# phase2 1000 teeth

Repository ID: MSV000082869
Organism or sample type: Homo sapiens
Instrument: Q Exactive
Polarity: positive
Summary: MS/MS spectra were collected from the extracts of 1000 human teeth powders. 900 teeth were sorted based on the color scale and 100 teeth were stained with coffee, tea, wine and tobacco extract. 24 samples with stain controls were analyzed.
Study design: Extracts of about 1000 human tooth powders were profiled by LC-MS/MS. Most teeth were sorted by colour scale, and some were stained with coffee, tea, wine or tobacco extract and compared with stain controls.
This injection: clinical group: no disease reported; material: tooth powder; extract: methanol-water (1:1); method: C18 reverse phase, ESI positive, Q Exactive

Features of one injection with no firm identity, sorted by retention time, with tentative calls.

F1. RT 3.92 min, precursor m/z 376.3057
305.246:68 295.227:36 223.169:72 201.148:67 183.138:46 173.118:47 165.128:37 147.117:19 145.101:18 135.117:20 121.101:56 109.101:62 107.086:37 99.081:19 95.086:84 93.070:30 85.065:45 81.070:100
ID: Likely formula C20H38O5 ([M+NH4]+, ion C20H42NO5+).
Annotated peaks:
  81.070: C6H9+
  85.065: C5H9O+
  93.070: C7H9+
  95.086: C7H11+
  99.081: C6H11O+
  107.086: C8H11+
  109.101: C8H13+
  121.101: C9H13+
  135.117: C10H15+
  145.101: C11H13+
  147.117: C11H15+
  165.128: C11H17O+
  173.118: C9H17O3+
  183.138: C11H19O2+
  201.148: C11H21O3+
  295.227: C18H31O3+ loss of C2H11NO2

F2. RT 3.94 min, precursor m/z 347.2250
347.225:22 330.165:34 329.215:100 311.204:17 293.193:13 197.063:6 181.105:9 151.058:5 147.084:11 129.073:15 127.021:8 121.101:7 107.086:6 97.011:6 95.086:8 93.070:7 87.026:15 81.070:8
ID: Precursor loses H2O to 329.215, 2 H2O to 311.204, 3 H2O to 293.193. Low-mass fragments fit 121.101 C9H13+, 107.086 C8H11+, 95.086 C7H11+, 93.070 C7H9+, 81.070 C6H9+. No formula scored well. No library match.

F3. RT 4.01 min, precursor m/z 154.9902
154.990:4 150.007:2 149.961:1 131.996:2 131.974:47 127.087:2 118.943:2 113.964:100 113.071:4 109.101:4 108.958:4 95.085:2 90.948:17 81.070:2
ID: Reads as inorganic or metal-containing ion.

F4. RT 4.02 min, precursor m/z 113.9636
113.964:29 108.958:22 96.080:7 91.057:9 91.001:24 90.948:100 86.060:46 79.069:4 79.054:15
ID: No formula scored well. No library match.

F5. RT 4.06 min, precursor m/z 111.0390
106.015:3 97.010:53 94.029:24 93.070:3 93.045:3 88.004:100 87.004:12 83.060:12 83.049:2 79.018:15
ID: No formula scored well. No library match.

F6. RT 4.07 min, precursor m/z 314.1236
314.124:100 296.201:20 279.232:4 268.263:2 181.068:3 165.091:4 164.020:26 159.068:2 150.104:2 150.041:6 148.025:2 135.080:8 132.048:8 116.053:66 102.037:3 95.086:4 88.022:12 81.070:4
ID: Best ion formula, uncertain: C14H20NO7+. This spectrum alone may not be enough to confirm it.

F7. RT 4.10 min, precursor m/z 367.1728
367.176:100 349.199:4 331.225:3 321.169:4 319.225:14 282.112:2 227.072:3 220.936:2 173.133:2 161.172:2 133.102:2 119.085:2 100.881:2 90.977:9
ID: Precursor loses CH2O2 to 321.169. Low-mass fragments fit 173.133 C13H17+, 133.102 C10H13+, 119.085 C9H11+. No formula scored well. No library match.

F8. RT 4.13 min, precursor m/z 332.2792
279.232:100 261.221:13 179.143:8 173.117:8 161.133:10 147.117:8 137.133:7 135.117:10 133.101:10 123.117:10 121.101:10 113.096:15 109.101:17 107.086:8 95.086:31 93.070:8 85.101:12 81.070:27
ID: Likely formula C18H34O4 ([M+NH4]+, ion C18H38NO4+).
Annotated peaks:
  81.070: C6H9+
  85.101: C6H13+
  93.070: C7H9+
  95.086: C7H11+
  107.086: C8H11+
  109.101: C8H13+
  113.096: C7H13O+
  121.101: C9H13+
  123.117: C9H15+
  133.101: C10H13+
  135.117: C10H15+
  137.133: C10H17+
  147.117: C11H15+
  161.133: C12H17+
  173.117: C9H17O3+
  179.143: C12H19O+
  261.221: C18H29O+ loss of H9NO3
  279.232: C18H31O2+ loss of 2 H2O + NH3

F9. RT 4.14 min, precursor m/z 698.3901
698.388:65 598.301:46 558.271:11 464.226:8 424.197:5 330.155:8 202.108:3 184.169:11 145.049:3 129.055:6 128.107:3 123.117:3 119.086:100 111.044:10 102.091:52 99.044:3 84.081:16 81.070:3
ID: Low-mass fragments fit 129.055 C6H9O3+, 119.086 C9H11+, 111.044 C6H7O2+, 102.091 C5H12NO+, 84.081 C5H10N+. Often a marker: 84.081 (lysine or pipecolate immonium); isomers are possible. Ranked ion formulas (unconfirmed): C39H56NO10+ 0.48. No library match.

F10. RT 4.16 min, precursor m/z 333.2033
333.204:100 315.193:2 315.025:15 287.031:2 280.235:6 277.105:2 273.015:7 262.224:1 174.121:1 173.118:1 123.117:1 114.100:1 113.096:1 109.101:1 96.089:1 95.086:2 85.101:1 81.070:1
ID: Composition C18H30NaO4+; not identified further. A better scan would help confirm this.

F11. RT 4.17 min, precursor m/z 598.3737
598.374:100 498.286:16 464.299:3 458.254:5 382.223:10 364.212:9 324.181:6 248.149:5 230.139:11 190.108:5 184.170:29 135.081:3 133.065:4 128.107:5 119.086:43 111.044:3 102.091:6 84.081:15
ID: Ranked ion formulas (unconfirmed): C35H52NO7+ 0.71. Under C35H52NO7+: fragment formulas: 498.286 C29H40NO6+, 464.299 C26H42NO6+, 458.254 C26H36NO6+, 382.223 C20H32NO6+, 364.212 C20H30NO5+, 324.181 C17H26NO5+, 248.149 C11H22NO5+, 230.139 C11H20NO4+, 190.108 C8H16NO4+, 184.170 C11H22NO+, 135.081 C9H11O+, 133.065 C9H9O+, 119.086 C9H11+, 111.044 C6H7O2+. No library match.

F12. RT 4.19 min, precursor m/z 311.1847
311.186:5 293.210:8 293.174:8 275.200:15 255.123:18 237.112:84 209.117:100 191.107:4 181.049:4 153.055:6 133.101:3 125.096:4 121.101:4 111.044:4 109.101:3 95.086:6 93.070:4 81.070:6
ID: Likely formula C17H26O5 ([M+H]+, ion C17H27O5+).
Annotated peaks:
  81.070: C6H9+
  93.070: C7H9+
  95.086: C7H11+
  111.044: C6H7O2+
  125.096: C8H13O+
  153.055: C8H9O3+
  181.049: C9H9O4+
  191.107: C12H15O2+
  209.117: C12H17O3+
  237.112: C13H17O4+ loss of C4H10O
  255.123: C13H19O5+ loss of C4H8
  293.174: C17H25O4+ loss of H2O
  311.186: precursor

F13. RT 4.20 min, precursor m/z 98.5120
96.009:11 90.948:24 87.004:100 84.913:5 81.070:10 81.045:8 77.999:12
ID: No formula scored well. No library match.

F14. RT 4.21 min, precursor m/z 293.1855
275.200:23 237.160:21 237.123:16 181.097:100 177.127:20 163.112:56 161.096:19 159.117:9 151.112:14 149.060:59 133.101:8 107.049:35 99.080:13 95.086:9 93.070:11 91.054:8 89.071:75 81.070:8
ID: Likely formula C16H24N2O3 ([M+H]+, ion C16H25N2O3+). Class: Benzene and substituted derivatives.
Annotated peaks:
  81.070: C6H9+
  89.071: C3H9N2O+
  91.054: C7H7+
  93.070: C7H9+
  95.086: C7H11+
  99.080: C6H11O+
  107.049: C7H7O+
  133.101: C10H13+
  149.060: C9H9O2+
  151.112: C10H15O+
  159.117: C12H15+
  161.096: C11H13O+
  163.112: C11H15O+
  177.127: C12H17O+
  181.097: C9H13N2O2+
  237.123: C12H17N2O3+ loss of C4H8
  237.160: C13H21N2O2+ loss of C3H4O
Ranked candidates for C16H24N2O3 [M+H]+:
  CCC(=O)NNC(=O)CCc1ccc(O)c(C(C)(C)C)c1 (in silico) (0.19)
  other (0.81)

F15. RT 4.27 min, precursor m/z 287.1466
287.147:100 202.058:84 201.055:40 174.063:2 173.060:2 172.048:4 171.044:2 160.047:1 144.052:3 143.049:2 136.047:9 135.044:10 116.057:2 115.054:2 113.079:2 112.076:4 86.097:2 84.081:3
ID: Best ion formula, uncertain: C17H20NO3+. What was isolated is the M+1 isotope of that ion.
